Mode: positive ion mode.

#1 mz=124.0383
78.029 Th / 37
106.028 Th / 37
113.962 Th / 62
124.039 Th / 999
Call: C6H6NO2+; most likely C6H5NO2 as [M+H]+. No structure assigned. Eluted at 7.6 min.

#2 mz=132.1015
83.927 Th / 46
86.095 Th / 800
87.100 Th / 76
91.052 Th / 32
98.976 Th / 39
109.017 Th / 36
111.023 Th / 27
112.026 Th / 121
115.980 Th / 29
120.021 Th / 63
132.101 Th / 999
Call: C6H14NO2+; most likely C6H13NO2 as [M+H]+. No structure assigned. Class: Carboxylic acids and derivatives. This scan alone may not settle the call. (p = 0.92). Eluted at 8.1 min.
Possible structures for C6H13NO2 [M+H]+ (probability): Leucine, CC(C)CC(N)C(=O)O: 0.41; Isoleucine, CCC(C)C(N)C(=O)O: 0.08; not listed: 0.51
Assigned peaks: 86.095 = C5H12N+ (loss of CH2O2); 132.101 = C6H14NO2+ (precursor)

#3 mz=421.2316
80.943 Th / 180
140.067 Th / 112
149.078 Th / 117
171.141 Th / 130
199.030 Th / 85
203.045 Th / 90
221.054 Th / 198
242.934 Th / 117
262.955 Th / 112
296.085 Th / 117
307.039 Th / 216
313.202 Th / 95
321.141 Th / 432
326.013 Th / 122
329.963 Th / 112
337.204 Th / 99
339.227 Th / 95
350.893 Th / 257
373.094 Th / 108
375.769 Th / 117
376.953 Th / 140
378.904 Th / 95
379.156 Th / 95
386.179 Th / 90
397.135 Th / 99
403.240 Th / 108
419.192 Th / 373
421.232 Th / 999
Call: [M+Na]+ of C18H39O7P; best candidate, uncertain: Tri(butoxyethyl)phosphate, CCCCOCCOP(=O)(OCCOCCCC)OCCOCCCC. Much of the strong signal is not assigned to this ion. Eluted at 8.0 min.

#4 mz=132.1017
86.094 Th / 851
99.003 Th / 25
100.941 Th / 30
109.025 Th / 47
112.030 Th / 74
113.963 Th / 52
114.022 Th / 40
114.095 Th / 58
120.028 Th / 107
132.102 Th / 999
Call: Ion formula C6H14NO2+; adduct and structure open. Eluted at 7.6 min.

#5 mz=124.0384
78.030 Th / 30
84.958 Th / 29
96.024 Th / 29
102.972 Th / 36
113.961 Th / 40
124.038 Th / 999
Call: Ion formula C6H6NO2+; adduct and structure open. This scan alone may not settle the call. Eluted at 7.6 min.

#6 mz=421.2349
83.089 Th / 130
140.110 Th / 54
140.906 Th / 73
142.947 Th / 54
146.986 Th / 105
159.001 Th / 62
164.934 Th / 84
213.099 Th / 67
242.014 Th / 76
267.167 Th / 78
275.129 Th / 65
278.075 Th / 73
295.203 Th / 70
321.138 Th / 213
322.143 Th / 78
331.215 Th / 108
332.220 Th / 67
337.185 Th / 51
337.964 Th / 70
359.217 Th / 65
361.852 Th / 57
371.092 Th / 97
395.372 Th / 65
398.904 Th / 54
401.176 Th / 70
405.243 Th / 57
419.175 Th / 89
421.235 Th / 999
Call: Ion formula C18H39NaO7P+; adduct and structure open. This scan alone may not settle the call. Eluted at 8.0 min.

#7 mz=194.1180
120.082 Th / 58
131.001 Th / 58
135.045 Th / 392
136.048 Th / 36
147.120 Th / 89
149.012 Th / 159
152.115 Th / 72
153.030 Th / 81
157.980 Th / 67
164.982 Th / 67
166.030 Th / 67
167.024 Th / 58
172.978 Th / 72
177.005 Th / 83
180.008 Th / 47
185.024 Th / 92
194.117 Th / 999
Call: Ion formula C11H16NO2+; adduct and structure open. This scan alone may not settle the call. Eluted at 8.1 min.

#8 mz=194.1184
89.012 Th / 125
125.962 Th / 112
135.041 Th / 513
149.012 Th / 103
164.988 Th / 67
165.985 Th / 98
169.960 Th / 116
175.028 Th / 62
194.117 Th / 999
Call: Ion formula C11H16NO2+; adduct and structure open. This scan alone may not settle the call. Eluted at 7.5 min.

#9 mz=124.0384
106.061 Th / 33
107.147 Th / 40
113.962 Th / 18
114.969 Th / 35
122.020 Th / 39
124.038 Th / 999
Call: Best ion formula, uncertain: C6H6NO2+. This scan alone may not settle the call. Eluted at 7.5 min.

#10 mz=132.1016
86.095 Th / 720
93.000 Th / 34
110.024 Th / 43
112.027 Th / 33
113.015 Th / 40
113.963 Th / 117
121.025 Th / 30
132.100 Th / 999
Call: [M+H]+ of C6H13NO2; a weak lead is Leucine, CC(C)CC(N)C(=O)O or something close to it. Class: Carboxylic acids and derivatives. This scan alone may not settle the call. (p = 0.57). Eluted at 8.0 min.
Possible structures for C6H13NO2 [M+H]+ (probability): Leucine, CC(C)CC(N)C(=O)O: 0.57; Isoleucine, CCC(C)C(N)C(=O)O: 0.06; not listed: 0.37
Assigned peaks: 86.095 = C5H12N+ (loss of CH2O2); 132.100 = C6H14NO2+ (precursor)

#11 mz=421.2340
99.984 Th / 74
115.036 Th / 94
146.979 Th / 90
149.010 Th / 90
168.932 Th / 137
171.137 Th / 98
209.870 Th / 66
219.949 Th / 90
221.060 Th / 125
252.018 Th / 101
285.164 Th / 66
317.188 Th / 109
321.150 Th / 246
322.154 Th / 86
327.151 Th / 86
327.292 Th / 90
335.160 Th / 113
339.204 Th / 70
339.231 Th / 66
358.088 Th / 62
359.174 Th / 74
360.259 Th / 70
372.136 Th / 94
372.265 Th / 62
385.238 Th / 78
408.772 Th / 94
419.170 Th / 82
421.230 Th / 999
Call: Best ion formula, uncertain: C18H39NaO7P+. This scan alone may not settle the call. Eluted at 8.0 min.

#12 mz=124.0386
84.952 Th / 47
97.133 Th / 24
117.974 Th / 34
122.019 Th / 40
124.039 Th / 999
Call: Best ion formula, uncertain: C6H6NO2+. This scan alone may not settle the call. Eluted at 8.1 min.

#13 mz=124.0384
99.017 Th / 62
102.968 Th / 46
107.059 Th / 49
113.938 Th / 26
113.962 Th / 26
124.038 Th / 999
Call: Best ion formula, uncertain: C6H6NO2+. This scan alone may not settle the call. Eluted at 8.1 min.

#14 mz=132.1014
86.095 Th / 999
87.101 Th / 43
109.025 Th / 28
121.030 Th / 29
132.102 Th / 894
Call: Ion formula C6H14NO2+; adduct and structure open. This scan alone may not settle the call. Eluted at 8.0 min.

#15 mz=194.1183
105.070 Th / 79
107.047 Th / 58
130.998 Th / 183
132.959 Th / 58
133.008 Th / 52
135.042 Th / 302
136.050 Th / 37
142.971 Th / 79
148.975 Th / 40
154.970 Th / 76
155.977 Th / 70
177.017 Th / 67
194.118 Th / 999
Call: Best ion formula, uncertain: C11H16NO2+. Eluted at 8.1 min.

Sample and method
Instrument: maXis
Run type: blank
Method: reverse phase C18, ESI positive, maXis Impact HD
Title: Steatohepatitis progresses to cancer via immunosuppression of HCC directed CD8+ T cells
